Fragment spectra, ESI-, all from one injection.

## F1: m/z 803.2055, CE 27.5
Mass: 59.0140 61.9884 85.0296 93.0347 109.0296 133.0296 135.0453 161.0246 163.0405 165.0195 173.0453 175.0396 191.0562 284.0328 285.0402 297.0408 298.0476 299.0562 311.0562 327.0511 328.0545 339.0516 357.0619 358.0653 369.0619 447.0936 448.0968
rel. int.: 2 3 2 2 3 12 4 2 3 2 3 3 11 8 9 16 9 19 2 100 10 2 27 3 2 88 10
ion: - - - - - [C8H5O2-] - - - - - - [C7H11O6-] - [C15H9O6-] [C16H9O6-] - [C16H11O6-] - [C17H11O7-] - - [C18H13O8-] - - [C21H19O11-] -
Assignment: Best ion formula, uncertain: C37H39O20-.

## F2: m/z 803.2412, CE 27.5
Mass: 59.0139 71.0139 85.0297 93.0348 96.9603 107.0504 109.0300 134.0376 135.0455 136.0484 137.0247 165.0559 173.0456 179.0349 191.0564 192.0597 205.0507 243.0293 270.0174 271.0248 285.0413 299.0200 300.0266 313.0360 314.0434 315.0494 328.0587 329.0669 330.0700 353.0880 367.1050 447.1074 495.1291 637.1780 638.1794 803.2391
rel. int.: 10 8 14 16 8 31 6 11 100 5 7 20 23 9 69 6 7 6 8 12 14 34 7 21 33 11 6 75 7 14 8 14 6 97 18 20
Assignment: By mass alone: 173.0456 C7H9O5-, 109.0300 C6H5O2-, 107.0504 C7H7O-, 93.0348 C6H5O-, 85.0297 C4H5O2-, 71.0139 C3H3O2-, 59.0139 C2H3O2-. Possible markers: 93.0348 (phenolate).

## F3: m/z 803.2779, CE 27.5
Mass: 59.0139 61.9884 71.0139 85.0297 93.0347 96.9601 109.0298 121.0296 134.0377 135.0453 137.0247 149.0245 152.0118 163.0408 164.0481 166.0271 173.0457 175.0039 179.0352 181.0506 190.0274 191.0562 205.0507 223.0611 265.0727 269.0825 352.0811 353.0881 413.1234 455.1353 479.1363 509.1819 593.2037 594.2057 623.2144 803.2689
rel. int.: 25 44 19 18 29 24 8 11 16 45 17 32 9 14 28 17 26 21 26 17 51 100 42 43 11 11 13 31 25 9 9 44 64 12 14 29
ion: [C2H3O2-] - [C3H3O2-] [C4H5O2-] [C6H5O-] - [C6H5O2-] [C7H5O2-] [C8H6O2-•] [C8H7O2-] [C7H5O3-] [C8H5O3-] - [C9H7O3-] [C9H8O3-•] [C8H6O4-•] [C7H9O5-] - [C9H7O4-] [C9H9O4-] [C10H6O4-•] [C7H11O6-] [C11H9O4-] [C11H11O5-] [C13H13O6-] [C16H13O4-] [C16H16O9-•] [C16H17O9-] - [C24H23O9-] [C26H23O9-] [C28H29O9-] [C32H33O11-] - [C33H35O12-] [C39H47O18- (precursor)]
Assignment: Best ion formula, uncertain: C39H47O18-.

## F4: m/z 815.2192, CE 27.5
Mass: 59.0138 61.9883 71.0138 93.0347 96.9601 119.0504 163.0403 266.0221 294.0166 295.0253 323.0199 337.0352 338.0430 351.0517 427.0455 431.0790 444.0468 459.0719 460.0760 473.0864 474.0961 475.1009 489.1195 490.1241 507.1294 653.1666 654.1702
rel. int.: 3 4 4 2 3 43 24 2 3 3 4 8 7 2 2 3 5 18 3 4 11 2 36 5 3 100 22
ion: - - - - - [C8H7O-] [C9H7O3-] - - - - - - - - - - [C25H15O9-] - - [C26H18O9-•] - [C27H21O9-] - - [C36H29O12-] -
Assignment: Best ion formula, uncertain: C42H39O17-.

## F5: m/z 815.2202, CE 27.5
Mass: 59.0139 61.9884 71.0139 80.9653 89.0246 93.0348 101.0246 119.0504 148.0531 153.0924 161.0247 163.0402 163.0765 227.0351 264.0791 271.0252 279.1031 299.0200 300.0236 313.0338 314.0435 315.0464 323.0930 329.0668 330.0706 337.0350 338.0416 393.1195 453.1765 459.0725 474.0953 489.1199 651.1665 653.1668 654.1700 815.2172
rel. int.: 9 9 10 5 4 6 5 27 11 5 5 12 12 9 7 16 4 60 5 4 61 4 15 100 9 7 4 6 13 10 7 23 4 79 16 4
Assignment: Neutral losses: C6H10O5 to 653.1668. By mass alone: 153.0924 C9H13O2-, 93.0348 C6H5O-, 71.0139 C3H3O2-, 59.0139 C2H3O2-.

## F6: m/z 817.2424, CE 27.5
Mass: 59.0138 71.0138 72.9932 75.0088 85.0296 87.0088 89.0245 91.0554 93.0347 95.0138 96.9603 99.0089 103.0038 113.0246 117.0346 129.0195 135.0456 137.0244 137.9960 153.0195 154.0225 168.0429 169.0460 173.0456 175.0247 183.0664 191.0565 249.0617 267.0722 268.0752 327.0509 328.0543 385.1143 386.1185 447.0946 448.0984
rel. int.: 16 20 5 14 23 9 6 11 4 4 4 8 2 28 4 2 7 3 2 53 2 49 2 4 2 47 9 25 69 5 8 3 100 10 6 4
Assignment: By mass alone: 113.0246 C5H5O3-, 99.0089 C4H3O3-, 91.0554 C7H7-, 89.0245 C3H5O3-, 87.0088 C3H3O3-, 85.0296 C4H5O2-, 75.0088 C2H3O3-, 71.0138 C3H3O2-, 59.0138 C2H3O2-. Possible markers: 113.0246 (hexuronic acid or hexose fragment).

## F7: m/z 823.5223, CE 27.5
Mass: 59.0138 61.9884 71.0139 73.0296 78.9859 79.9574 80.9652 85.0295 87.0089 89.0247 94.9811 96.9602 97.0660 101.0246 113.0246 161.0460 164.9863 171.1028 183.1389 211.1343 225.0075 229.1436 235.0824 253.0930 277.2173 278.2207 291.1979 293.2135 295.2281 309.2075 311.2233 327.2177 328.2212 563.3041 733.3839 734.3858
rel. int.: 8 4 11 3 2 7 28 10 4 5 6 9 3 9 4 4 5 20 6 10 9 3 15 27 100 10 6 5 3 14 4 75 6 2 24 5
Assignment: By mass alone: 171.1028 C9H15O3-, 101.0246 C4H5O3-, 85.0295 C4H5O2-, 71.0139 C3H3O2-, 59.0138 C2H3O2-.

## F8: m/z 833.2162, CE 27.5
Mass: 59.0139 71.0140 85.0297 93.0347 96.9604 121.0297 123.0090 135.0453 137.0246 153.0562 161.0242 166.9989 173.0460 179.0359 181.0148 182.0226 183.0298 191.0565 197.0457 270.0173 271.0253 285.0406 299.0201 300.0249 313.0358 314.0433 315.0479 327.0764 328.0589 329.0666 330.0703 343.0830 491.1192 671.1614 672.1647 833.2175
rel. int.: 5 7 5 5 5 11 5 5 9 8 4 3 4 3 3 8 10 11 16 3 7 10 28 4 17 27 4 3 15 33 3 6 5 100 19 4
ion: [C2H3O2-] [C3H3O2-] [C4H5O2-] [C6H5O-] - [C7H5O2-] - [C8H7O2-] [C7H5O3-] [C8H9O3-] - - [C7H9O5-] - - - [C8H7O5-] [C7H11O6-] [C9H9O5-] - - [C15H9O6-] - - [C16H9O7-] [C16H10O7-•] - - [C17H12O7-•] [C17H13O7-] - [C18H15O7-] [C23H23O12-] [C32H31O16-] - [C38H41O21- (precursor)]
Assignment: Best ion formula, uncertain: C38H41O21-.

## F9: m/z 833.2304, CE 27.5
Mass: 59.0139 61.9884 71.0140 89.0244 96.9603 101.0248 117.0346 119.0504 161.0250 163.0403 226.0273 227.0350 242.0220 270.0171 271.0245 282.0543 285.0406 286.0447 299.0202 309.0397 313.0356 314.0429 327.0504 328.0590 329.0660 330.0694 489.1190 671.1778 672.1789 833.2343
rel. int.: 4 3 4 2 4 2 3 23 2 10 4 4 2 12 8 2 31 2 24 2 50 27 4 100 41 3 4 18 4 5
ion: - - - - - - - [C8H7O-] - [C9H7O3-] - [C13H7O4-] - - - - [C15H9O6-] - - - [C16H9O7-] [C16H10O7-•] - [C17H12O7-•] - - [C27H21O9-] [C36H31O13-] - [C42H41O18- (precursor)]
Assignment: Best ion formula, uncertain: C42H41O18-.

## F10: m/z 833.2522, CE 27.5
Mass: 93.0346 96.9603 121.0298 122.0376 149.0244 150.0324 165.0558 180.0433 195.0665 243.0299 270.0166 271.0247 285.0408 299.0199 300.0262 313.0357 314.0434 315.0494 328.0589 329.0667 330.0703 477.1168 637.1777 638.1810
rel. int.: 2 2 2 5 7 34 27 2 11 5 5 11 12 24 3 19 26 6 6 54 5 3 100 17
ion: - - - - [C8H5O3-] [C8H6O3-•] [C9H9O3-] - [C10H11O4-] [C13H7O5-] - - [C15H9O6-] - - [C16H9O7-] [C16H10O7-•] - - [C17H13O7-] - - [C29H33O16-] -
Assignment: C39H45O20-; most likely C39H46O20 as [M-H]-. No structure assigned.

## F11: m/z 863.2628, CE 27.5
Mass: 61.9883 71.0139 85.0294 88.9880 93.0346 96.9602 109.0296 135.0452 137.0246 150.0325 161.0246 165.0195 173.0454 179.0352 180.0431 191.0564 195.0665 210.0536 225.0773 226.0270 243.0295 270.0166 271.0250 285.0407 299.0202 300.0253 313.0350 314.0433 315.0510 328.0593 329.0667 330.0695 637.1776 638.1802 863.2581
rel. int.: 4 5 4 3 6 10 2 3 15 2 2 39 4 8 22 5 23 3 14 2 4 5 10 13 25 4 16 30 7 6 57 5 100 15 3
ion: - [C3H3O2-] [C4H5O2-] - [C6H5O-] - - - [C7H5O3-] - - [C8H5O4-] - [C9H7O4-] [C9H8O4-•] [C7H11O6-] [C10H11O4-] - [C11H13O5-] - [C13H7O5-] - - [C15H9O6-] - - [C16H9O7-] [C16H10O7-•] [C16H11O7-] - [C17H13O7-] - [C29H33O16-] - [C40H47O21- (precursor)]
Assignment: Best ion formula, uncertain: C40H47O21-.

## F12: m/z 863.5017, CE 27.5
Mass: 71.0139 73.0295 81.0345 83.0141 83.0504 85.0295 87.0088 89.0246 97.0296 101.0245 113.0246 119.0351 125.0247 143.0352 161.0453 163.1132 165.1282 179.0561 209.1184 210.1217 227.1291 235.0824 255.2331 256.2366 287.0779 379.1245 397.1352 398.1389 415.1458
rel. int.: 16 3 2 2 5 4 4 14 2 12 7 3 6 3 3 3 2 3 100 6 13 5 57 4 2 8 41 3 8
ion: [C3H3O2-] - - - [C5H7O-] [C4H5O2-] - [C3H5O3-] - [C4H5O3-] [C5H5O3-] - [C6H5O3-] - - - - - [C12H17O3-] - [C12H19O4-] [C9H15O7-] [C16H31O2-] - - [C15H23O11-] [C15H25O12-] - [C15H27O13-]
Assignment: Best ion formula, uncertain: C43H75O17-.

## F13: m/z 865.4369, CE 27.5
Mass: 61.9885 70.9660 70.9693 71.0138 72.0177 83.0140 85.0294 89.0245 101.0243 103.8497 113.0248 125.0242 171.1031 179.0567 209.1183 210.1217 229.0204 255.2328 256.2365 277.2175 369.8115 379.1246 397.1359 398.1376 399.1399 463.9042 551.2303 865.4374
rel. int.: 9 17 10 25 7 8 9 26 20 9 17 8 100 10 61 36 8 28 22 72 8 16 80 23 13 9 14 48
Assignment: By mass alone: 171.1031 C9H15O3-, 125.0242 C6H5O3-, 113.0248 C5H5O3-, 101.0243 C4H5O3-, 89.0245 C3H5O3-, 85.0294 C4H5O2-, 83.0140 C4H3O2-, 71.0138 C3H3O2-. Possible markers: 113.0248 (hexuronic acid or hexose fragment), 89.0245 (lactate).

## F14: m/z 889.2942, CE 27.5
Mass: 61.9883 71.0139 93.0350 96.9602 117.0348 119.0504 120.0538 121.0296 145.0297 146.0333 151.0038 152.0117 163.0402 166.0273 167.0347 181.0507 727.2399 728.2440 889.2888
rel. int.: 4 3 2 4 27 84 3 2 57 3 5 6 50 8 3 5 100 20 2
ion: - - - - [C8H5O-] [C8H7O-] - - [C9H5O2-] - - - [C9H7O3-] - - [C9H9O4-] [C40H39O13-] - [C46H49O18- (precursor)]
Assignment: C46H49O18-; most likely C46H50O18 as [M-H]-. No structure assigned.

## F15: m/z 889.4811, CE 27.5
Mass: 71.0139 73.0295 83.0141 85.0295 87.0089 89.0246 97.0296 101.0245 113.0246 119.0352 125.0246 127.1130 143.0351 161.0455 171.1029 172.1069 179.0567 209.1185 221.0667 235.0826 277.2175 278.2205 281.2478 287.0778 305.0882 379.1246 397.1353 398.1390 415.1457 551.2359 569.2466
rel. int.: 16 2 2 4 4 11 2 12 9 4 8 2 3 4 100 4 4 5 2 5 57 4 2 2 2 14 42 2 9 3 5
ion: [C3H3O2-] - - [C4H5O2-] - [C3H5O3-] - [C4H5O3-] [C5H5O3-] [C4H7O4-] [C6H5O3-] - - [C6H9O5-] [C9H15O3-] - - [C12H17O3-] - [C9H15O7-] [C18H29O2-] - - - - [C15H23O11-] [C15H25O12-] - [C15H27O13-] - [C24H41O15-]
Assignment: Best ion formula, uncertain: C44H73O18-.

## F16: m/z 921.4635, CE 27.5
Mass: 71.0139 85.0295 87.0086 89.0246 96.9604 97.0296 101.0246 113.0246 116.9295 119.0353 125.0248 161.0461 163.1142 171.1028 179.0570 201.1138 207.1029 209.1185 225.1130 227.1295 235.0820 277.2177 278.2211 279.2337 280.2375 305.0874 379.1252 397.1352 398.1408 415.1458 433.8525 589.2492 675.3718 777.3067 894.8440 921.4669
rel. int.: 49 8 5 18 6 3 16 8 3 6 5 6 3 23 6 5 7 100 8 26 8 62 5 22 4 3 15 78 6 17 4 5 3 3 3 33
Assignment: By mass alone: 171.1028 C9H15O3-, 161.0461 C6H9O5-, 119.0353 C4H7O4-, 113.0246 C5H5O3-, 101.0246 C4H5O3-, 89.0246 C3H5O3-, 85.0295 C4H5O2-, 71.0139 C3H3O2-. Possible markers: 89.0246 (lactate).

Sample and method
Study organism: Phyllostachys edulis
Instrument: Q Exactive
Project: Reference metabolome of Phyllostachys edulis, several tissues, redundant spectra removed
